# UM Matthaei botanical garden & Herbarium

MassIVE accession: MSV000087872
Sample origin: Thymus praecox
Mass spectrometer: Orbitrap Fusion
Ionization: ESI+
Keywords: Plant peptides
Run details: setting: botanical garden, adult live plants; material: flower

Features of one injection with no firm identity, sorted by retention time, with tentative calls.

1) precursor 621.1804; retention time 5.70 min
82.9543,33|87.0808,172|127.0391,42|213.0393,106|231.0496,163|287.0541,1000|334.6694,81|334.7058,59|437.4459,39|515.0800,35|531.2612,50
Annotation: Tentative composition C29H33O15+.
Annotated peaks: m/z 87.0808 C5H11O+; m/z 127.0391 C6H7O3+; m/z 213.0393 C9H9O6+; m/z 231.0496 C9H11O7+; m/z 287.0541 C15H11O6+

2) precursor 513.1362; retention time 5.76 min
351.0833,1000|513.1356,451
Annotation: Likely formula C24H26O11 ([M+Na]+, ion C24H26NaO11+).
Annotated peaks: m/z 351.0833 C18H16NaO6+; m/z 513.1356 C24H26NaO11+ precursor
Candidates for C24H26O11 [M+Na]+, with the chance of each: COc1cc(OC2OC(CO)C(O)C(O)C2O)c2c(-c3ccc(OC)c(OC)c3)cc(=O)oc2c1, p=0.30; COc1cc2oc(-c3ccc(C)cc3)c(OC3OC(CO)C(O)C(O)C3O)c(=O)c2c(O)c1OC, p=0.21; not listed, p=0.49

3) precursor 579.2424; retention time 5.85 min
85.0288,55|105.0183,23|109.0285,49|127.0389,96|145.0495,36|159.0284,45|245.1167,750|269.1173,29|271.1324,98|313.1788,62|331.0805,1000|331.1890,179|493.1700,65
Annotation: Likely formula C29H38O12 ([M+H]+, ion C29H39O12+).
Annotated peaks: m/z 85.0288 C4H5O2+; m/z 109.0285 C6H5O2+; m/z 127.0389 C6H7O3+; m/z 159.0284 C6H7O5+; m/z 245.1167 C15H17O3+; m/z 271.1324 C17H19O3+; m/z 313.1788 C20H25O3+; m/z 331.0805 C17H15O7+; m/z 331.1890 C20H27O4+; m/z 493.1700 C24H29O11+ loss of C5H10O

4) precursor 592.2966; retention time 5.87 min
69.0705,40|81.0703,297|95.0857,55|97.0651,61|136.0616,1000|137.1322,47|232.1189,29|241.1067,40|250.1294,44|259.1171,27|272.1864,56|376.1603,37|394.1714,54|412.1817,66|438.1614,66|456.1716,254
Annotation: Low-mass fragments fit 97.0651 C6H9O+, 95.0857 C7H11+, 81.0703 C6H9+.

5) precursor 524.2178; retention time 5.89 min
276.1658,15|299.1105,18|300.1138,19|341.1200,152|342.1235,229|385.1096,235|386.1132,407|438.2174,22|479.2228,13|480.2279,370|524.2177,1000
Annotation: Composition C24H36NaO11+; not identified further. What was isolated is the M+1 isotope of that ion.

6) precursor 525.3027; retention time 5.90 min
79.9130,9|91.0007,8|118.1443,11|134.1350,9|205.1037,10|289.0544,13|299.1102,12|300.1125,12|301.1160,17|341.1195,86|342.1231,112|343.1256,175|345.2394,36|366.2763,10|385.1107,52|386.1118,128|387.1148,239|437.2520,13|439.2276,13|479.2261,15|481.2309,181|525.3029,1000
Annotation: Composition C26H46NaO9+; not identified further. A better scan would help confirm this.

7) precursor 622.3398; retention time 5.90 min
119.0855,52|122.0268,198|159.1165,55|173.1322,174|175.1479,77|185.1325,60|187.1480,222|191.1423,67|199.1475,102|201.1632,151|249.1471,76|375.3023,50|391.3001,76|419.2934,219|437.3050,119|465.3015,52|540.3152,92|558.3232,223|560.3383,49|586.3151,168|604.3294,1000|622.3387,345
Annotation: Losses from the precursor: H2O to 604.3294, CH2O2 + H2O to 558.3232. Low-mass fragments fit 173.1322 C13H17+, 159.1165 C12H15+, 119.0855 C9H11+.

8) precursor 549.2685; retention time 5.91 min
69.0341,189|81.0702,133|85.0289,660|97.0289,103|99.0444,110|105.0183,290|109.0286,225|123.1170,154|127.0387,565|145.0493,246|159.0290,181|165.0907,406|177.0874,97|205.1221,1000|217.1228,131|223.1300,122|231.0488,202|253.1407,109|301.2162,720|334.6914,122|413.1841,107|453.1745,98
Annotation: Composition C29H41O10+; not identified further. A better scan would help confirm this.
Annotated peaks: m/z 69.0341 C4H5O+; m/z 81.0702 C6H9+; m/z 85.0289 C4H5O2+; m/z 97.0289 C5H5O2+; m/z 99.0444 C5H7O2+; m/z 105.0183 C3H5O4+; m/z 109.0286 C6H5O2+; m/z 123.1170 C9H15+; m/z 127.0387 C6H7O3+; m/z 145.0493 C6H9O4+; m/z 159.0290 C6H7O5+; m/z 165.0907 C10H13O2+; m/z 205.1221 C13H17O2+; m/z 217.1228 C14H17O2+; m/z 231.0488 C9H11O7+; m/z 301.2162 C20H29O2+; m/z 453.1745 C22H29O10+ loss of C7H12

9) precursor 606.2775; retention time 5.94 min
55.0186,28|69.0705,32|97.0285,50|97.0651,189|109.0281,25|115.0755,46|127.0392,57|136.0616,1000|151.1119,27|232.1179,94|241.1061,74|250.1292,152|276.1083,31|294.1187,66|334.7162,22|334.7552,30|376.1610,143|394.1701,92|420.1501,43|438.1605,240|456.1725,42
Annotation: Low-mass fragments fit 136.0616 C5H6N5+, 127.0392 C6H7O3+, 97.0651 C6H9O+. Possible markers: 136.0616 (protonated adenine).

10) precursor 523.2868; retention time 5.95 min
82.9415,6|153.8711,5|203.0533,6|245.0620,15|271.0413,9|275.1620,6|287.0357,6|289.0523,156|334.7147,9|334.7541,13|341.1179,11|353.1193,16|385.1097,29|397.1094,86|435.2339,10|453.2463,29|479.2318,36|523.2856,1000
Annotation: Tentative composition C26H44NaO9+. A better scan would help confirm this.
Annotated peaks: m/z 245.0620 C8H14NaO7+; m/z 271.0413 C9H12NaO8+; m/z 289.0523 C9H14NaO9+; m/z 353.1193 C15H22NaO8+; m/z 435.2339 C22H36NaO7+ loss of C4H8O2; m/z 523.2856 C26H44NaO9+ precursor

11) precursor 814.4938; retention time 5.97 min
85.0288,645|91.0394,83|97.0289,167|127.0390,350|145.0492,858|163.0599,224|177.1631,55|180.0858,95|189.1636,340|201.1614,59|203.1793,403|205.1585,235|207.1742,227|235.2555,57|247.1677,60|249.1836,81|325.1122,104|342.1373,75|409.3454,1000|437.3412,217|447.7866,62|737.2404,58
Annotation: [M+NH4]+ of C42H68O14; a weak lead is Caryocaroside II-1, CC1(C)CCC2(C(=O)O)CCC3(C)C(=CCC4C5(C)CCC(OC6OC(CO)C(O)C(OC7OC(CO)C(O)C(O)C7O)C6O)C(C)(CO)C5CCC43C)C2C1 or something close to it. Likely class: Prenol lipids.
Annotated peaks: m/z 85.0288 C4H5O2+; m/z 91.0394 C3H7O3+; m/z 97.0289 C5H5O2+; m/z 127.0390 C6H7O3+; m/z 145.0492 C6H9O4+; m/z 163.0599 C6H11O5+; m/z 177.1631 C13H21+; m/z 180.0858 C6H14NO5+; m/z 189.1636 C14H21+; m/z 203.1793 C15H23+; m/z 205.1585 C14H21O+; m/z 207.1742 C14H23O+; m/z 249.1836 C16H25O2+; m/z 325.1122 C12H21O10+; m/z 409.3454 C29H45O+; m/z 437.3412 C30H45O2+

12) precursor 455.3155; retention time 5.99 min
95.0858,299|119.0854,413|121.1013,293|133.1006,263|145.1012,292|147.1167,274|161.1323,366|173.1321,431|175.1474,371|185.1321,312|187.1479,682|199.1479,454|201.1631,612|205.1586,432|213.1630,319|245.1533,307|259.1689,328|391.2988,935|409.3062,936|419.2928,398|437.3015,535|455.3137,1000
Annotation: Composition C29H43O4+; not identified further.
Annotated peaks: m/z 95.0858 C7H11+; m/z 119.0854 C9H11+; m/z 121.1013 C9H13+; m/z 133.1006 C10H13+; m/z 145.1012 C11H13+; m/z 147.1167 C11H15+; m/z 161.1323 C12H17+; m/z 173.1321 C13H17+; m/z 175.1474 C13H19+; m/z 185.1321 C14H17+; m/z 187.1479 C14H19+; m/z 199.1479 C15H19+; m/z 201.1631 C15H21+; m/z 205.1586 C14H21O+; m/z 213.1630 C16H21+; m/z 245.1533 C16H21O2+; m/z 259.1689 C17H23O2+; m/z 391.2988 C28H39O+ loss of CH2O2 + H2O; m/z 419.2928 C29H39O2+ loss of 2 H2O; m/z 455.3137 C29H43O4+ precursor

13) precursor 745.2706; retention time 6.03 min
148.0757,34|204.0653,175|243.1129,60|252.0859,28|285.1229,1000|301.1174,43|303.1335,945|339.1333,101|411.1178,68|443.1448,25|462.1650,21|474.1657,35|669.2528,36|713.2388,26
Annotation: Likely formula C38H40N4O12 ([M+H]+, ion C38H41N4O12+). Likely class: Tetrapyrroles and derivatives.
Annotated peaks: m/z 204.0653 C11H10NO3+; m/z 243.1129 C14H15N2O2+; m/z 285.1229 C16H17N2O3+; m/z 301.1174 C16H17N2O4+; m/z 303.1335 C16H19N2O4+; m/z 339.1333 C19H19N2O4+; m/z 411.1178 C21H19N2O7+
Candidates for C38H40N4O12 [M+H]+, with the chance of each: COC(=O)C1C(=O)c2c([nH]c(Cc3[nH]c(C=O)c(C)c3CCOC(=O)CC(=O)O)c2C)C1c1[nH]c(C=C2NC(=O)C(C3CO3)=C2C)c(C)c1CCC(=O)O (in silico), p=0.19; not listed, p=0.81

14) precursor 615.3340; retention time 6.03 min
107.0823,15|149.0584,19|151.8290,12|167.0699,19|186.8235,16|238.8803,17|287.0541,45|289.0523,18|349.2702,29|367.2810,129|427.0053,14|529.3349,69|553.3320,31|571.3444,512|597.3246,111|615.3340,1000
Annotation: Likely formula C29H52O12 ([M+Na]+, ion C29H52NaO12+).
Annotated peaks: m/z 287.0541 C15H11O6+; m/z 349.2702 C20H38NaO3+; m/z 367.2810 C20H40NaO4+; m/z 529.3349 C26H50NaO9+ loss of C3H2O3; m/z 553.3320 C28H50NaO9+ loss of CH2O3; m/z 571.3444 C28H52NaO10+ loss of CO2; m/z 597.3246 C29H50NaO11+ loss of H2O; m/z 615.3340 C29H52NaO12+ precursor

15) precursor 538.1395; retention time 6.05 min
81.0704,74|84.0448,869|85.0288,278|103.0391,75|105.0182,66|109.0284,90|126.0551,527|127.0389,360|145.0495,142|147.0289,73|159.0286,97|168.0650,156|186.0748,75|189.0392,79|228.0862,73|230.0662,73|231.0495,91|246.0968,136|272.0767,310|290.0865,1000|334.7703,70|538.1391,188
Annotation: Tentative composition C20H28NO16+.
Annotated peaks: m/z 81.0704 C6H9+; m/z 84.0448 C4H6NO+; m/z 85.0288 C4H5O2+; m/z 103.0391 C4H7O3+; m/z 105.0182 C3H5O4+; m/z 109.0284 C6H5O2+; m/z 126.0551 C6H8NO2+; m/z 127.0389 C6H7O3+; m/z 145.0495 C6H9O4+; m/z 147.0289 C5H7O5+; m/z 159.0286 C6H7O5+; m/z 168.0650 C8H10NO3+; m/z 189.0392 C7H9O6+; m/z 228.0862 C10H14NO5+; m/z 230.0662 C9H12NO6+; m/z 231.0495 C9H11O7+; m/z 246.0968 C10H16NO6+; m/z 272.0767 C11H14NO7+; m/z 290.0865 C11H16NO8+; m/z 538.1391 C20H28NO16+ precursor

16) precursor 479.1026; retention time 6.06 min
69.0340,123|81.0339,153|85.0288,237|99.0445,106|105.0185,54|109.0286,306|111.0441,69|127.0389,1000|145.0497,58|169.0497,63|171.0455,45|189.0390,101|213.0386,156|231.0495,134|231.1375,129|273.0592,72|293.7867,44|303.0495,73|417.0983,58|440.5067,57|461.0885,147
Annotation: Likely formula C18H22O15 ([M+H]+, ion C18H23O15+).
Annotated peaks: m/z 69.0340 C4H5O+; m/z 81.0339 C5H5O+; m/z 85.0288 C4H5O2+; m/z 99.0445 C5H7O2+; m/z 105.0185 C3H5O4+; m/z 109.0286 C6H5O2+; m/z 111.0441 C6H7O2+; m/z 127.0389 C6H7O3+; m/z 145.0497 C6H9O4+; m/z 169.0497 C8H9O4+; m/z 189.0390 C7H9O6+; m/z 213.0386 C9H9O6+; m/z 231.0495 C9H11O7+; m/z 273.0592 C11H13O8+; m/z 303.0495 C15H11O7+

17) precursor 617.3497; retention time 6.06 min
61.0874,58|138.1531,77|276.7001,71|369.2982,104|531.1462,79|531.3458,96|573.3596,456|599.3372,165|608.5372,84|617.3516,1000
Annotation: Likely formula C29H54O12 ([M+Na]+, ion C29H54NaO12+). A better scan would help confirm this.
Annotated peaks: m/z 573.3596 C28H54NaO10+ loss of CO2; m/z 599.3372 C29H52NaO11+ loss of H2O; m/z 617.3516 C29H54NaO12+ precursor

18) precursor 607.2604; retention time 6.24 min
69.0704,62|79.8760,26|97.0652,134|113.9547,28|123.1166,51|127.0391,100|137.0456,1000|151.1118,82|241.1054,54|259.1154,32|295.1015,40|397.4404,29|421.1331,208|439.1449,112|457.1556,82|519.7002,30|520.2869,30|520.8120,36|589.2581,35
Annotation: Candidate ion formulas, none certain: C28H47O10S2+ (score 0.08, explains 77%). Low-mass fragments fit 151.1118 C10H15O+, 137.0456 C5H5N4O+, 127.0391 C6H7O3+, 123.1166 C9H15+, 97.0652 C6H9O+, 69.0704 C5H9+.

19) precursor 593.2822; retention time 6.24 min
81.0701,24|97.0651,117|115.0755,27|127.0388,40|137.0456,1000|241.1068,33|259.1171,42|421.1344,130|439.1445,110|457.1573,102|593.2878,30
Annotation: Low-mass fragments fit 137.0456 C5H5N4O+, 97.0651 C6H9O+.

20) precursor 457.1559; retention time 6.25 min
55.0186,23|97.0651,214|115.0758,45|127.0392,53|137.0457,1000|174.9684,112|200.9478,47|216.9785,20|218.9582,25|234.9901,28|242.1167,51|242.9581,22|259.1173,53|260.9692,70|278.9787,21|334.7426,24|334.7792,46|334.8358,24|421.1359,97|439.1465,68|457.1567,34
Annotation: Likely formula C18H24N4O10 ([M+H]+, ion C18H25N4O10+).
Annotated peaks: m/z 97.0651 C6H9O+; m/z 115.0758 C6H11O2+; m/z 127.0392 C6H7O3+; m/z 137.0457 C5H5N4O+; m/z 242.1167 C15H16NO2+; m/z 421.1359 C18H21N4O8+ loss of 2 H2O; m/z 439.1465 C18H23N4O9+ loss of H2O; m/z 457.1567 C18H25N4O10+ precursor

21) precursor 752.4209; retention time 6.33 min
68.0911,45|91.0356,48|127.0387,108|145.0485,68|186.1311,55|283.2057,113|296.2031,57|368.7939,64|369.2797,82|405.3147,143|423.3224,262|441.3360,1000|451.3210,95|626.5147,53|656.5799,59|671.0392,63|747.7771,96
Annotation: Tentative composition C39H62NO13+. Another ion of the same compound would help confirm this.
Annotated peaks: m/z 127.0387 C6H7O3+; m/z 145.0485 C6H9O4+; m/z 283.2057 C20H27O+; m/z 369.2797 C25H37O2+; m/z 405.3147 C29H41O+; m/z 441.3360 C29H45O3+; m/z 451.3210 C30H43O3+

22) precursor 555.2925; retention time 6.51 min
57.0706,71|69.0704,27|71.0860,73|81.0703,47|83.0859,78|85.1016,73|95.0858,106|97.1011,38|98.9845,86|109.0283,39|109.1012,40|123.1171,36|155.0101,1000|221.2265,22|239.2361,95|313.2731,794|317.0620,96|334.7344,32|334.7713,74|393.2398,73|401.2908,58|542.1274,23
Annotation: Likely the lipid LPI 16:0 (C25H49O12P, [M+H-H2O]+).
Annotated peaks: m/z 57.0706 C4H9+; m/z 71.0860 C5H11+; m/z 81.0703 C6H9+; m/z 83.0859 C6H11+; m/z 85.1016 C6H13+; m/z 95.0858 C7H11+; m/z 98.9845 H4O4P+; m/z 155.0101 C3H8O5P+; m/z 239.2361 C16H31O+; m/z 313.2731 C19H37O3+; m/z 317.0620 C9H18O10P+; m/z 393.2398 C19H38O6P+; m/z 401.2908 C22H41O6+
